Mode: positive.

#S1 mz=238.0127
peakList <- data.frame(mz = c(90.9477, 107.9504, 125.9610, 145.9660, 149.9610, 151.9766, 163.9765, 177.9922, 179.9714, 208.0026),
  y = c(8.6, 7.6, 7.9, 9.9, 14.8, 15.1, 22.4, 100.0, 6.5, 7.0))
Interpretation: Likely inorganic or metal-containing ion. Estimated probability 0.80. Observed at 1.7 min.

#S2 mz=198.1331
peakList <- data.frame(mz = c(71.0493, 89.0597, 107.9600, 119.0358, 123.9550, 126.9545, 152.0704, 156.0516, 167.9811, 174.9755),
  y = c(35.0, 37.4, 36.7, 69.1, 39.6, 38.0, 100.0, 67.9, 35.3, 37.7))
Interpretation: Ion formula C7H20NO5+; adduct and structure open. A better scan would help confirm this. Much of the strong signal is not assigned to this ion. Observed at 1.7 min.

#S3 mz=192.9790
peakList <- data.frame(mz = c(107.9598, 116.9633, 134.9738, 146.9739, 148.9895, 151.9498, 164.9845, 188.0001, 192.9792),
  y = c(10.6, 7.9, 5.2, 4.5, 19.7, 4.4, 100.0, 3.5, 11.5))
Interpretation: Likely inorganic or metal-containing ion. Estimated probability 0.80. Observed at 1.7 min.

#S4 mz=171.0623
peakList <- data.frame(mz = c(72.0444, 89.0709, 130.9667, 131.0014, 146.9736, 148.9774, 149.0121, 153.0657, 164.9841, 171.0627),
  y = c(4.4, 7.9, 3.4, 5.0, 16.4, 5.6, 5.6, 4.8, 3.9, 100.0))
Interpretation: Ion formula C6H12NaO4+; adduct and structure open. This ion alone may not settle the call. Observed at 1.7 min.

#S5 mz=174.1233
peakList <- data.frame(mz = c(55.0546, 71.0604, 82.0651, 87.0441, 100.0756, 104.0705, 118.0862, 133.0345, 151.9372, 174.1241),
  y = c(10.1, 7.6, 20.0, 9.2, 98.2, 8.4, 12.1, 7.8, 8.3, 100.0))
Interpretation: Ion C7H16N3O2+, likely [M+H]+ of C7H15N3O2; structure open. Estimated probability 0.83. Observed at 1.7 min.
Annotated peaks: 55.0546 C4H7+; 71.0604 C3H7N2+; 82.0651 C5H8N+ (C2H8N2O2 lost); 87.0441 C4H7O2+ (C3H9N3 lost); 100.0756 C5H10NO+ (C2H6N2O lost); 104.0705 C4H10NO2+ (C3H6N2 lost); 118.0862 C5H12NO2+ (C2H4N2 lost); 174.1241 C7H16N3O2+ precursor
Chance of each structure for C7H15N3O2 [M+H]+: 0.06 CN=C(NC)NCCCC(=O)O (in silico); 0.05 4-[methyl-(N'-methylcarbamimidoyl)amino]butanoic acid, CN=C(N)N(C)CCCC(=O)O; 0.89 not listed

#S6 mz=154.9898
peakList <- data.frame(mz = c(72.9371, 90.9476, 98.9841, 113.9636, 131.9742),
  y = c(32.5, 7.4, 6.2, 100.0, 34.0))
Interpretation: Likely inorganic or metal-containing ion. Estimated probability 0.80. Observed at 1.8 min.

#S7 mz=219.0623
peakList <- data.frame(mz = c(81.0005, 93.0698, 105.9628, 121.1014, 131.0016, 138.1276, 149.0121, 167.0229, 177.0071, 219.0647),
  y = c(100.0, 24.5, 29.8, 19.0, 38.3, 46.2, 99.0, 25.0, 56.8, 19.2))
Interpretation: Fragments with one fitting formula: 93.0698 C7H9+. Observed at 1.8 min.

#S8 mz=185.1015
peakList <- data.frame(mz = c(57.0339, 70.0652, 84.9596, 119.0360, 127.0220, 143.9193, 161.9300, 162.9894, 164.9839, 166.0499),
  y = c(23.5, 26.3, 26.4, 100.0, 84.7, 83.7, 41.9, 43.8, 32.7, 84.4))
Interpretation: Fragments with one fitting formula: 70.0652 C4H8N+, 57.0339 C3H5O+. Often a marker: 70.0652 (proline immonium); isomers are possible. Observed at 1.8 min.

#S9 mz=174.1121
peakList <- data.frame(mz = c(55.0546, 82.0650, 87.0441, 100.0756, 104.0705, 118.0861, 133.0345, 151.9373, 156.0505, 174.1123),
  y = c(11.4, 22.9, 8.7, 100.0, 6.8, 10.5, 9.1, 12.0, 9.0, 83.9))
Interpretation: Ion C8H16NO3+, likely [M+H]+ of C8H15NO3; structure open. Estimated probability 0.83. Observed at 1.8 min.
Annotated peaks: 55.0546 C4H7+; 82.0650 C5H8N+ (C3H8O3 lost); 87.0441 C4H7O2+ (C4H9NO lost); 100.0756 C5H10NO+ (C3H6O2 lost); 104.0705 C4H10NO2+ (C4H6O lost); 118.0861 C5H12NO2+ (C3H4O lost); 174.1123 C8H16NO3+ precursor

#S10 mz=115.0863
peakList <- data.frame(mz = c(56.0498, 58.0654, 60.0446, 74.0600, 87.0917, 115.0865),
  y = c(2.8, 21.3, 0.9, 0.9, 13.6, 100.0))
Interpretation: [M+H]+ of C5H10N2O; best candidate, uncertain: 1,3-Dimethyl-2-imidazolidinone, CN1CCN(C)C1=O. Estimated probability 0.68. Observed at 1.8 min.
Annotated peaks: 56.0498 C3H6N+ (C2H5NO lost); 58.0654 C3H8N+ (C2H3NO lost); 60.0446 C2H6NO+ (C3H5N lost); 74.0600 C3H8NO+ (C2H3N lost); 87.0917 C4H11N2+ (CO lost); 115.0865 C5H11N2O+ precursor
Chance of each structure for C5H10N2O [M+H]+: 0.68 1,3-Dimethyl-2-imidazolidinone, CN1CCN(C)C1=O; 0.07 1-methylpiperazin-2-one, CN1CCNCC1=O; 0.25 not listed

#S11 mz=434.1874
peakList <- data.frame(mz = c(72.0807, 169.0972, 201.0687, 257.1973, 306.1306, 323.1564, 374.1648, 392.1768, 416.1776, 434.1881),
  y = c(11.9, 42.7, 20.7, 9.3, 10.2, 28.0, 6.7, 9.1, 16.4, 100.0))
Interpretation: Ion C17H32N5O4S2+, likely [M+H]+ of C17H31N5O4S2; structure open. A better scan would help confirm this. Estimated probability 0.78. Observed at 1.8 min.
Annotated peaks: 72.0807 C4H10N+; 169.0972 C8H13N2O2+; 201.0687 C8H13N2O2S+; 257.1973 C12H25N4O2+; 306.1306 C12H24N3O2S2+; 323.1564 C12H27N4O2S2+; 416.1776 C17H30N5O3S2+ (H2O lost); 434.1881 C17H32N5O4S2+ precursor

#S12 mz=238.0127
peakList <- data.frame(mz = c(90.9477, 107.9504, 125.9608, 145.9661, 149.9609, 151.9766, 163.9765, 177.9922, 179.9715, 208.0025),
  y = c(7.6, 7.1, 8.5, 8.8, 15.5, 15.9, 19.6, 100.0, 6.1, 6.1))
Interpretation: Likely inorganic or metal-containing ion. Estimated probability 0.80. Observed at 1.8 min.

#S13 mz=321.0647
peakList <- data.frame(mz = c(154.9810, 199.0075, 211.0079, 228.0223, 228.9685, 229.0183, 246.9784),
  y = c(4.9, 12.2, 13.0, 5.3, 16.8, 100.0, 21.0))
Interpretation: Likely iron adduct ion: FeC15H18N2ONa+. A better scan would help confirm this. Estimated probability 0.71. Observed at 1.8 min.

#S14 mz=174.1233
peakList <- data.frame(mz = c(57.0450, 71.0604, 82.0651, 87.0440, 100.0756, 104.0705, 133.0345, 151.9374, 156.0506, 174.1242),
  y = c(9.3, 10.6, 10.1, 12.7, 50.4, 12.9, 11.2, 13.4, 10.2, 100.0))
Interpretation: Ion C7H16N3O2+, likely [M+H]+ of C7H15N3O2; structure open. Estimated probability 0.83. Observed at 1.8 min.
Annotated peaks: 57.0450 C2H5N2+; 71.0604 C3H7N2+; 82.0651 C5H8N+ (C2H8N2O2 lost); 87.0440 C4H7O2+ (C3H9N3 lost); 100.0756 C5H10NO+ (C2H6N2O lost); 104.0705 C4H10NO2+ (C3H6N2 lost); 174.1242 C7H16N3O2+ precursor
Chance of each structure for C7H15N3O2 [M+H]+: 0.06 CN=C(NC)NCCCC(=O)O (in silico); 0.05 4-[methyl-(N'-methylcarbamimidoyl)amino]butanoic acid, CN=C(N)N(C)CCCC(=O)O; 0.89 not listed

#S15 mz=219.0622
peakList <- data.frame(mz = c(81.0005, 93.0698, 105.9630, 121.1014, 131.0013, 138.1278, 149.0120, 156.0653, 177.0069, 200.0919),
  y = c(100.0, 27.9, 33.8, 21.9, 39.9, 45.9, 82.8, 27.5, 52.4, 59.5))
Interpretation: Ion formula probably C10H12NaO4+. This ion alone may not settle the call. Much of the strong signal is not assigned to this ion. Observed at 1.9 min.

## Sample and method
Source: Hylobates lar
Acquired on: Q Exactive
Study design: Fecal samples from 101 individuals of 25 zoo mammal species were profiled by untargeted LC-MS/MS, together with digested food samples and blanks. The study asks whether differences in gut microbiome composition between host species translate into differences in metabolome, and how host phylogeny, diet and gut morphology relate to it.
Material: feces
Extract: 50% methanol
Method: LC-MS/MS, Q Exactive, DDA
Dataset: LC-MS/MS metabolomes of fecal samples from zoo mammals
Keywords: Feces
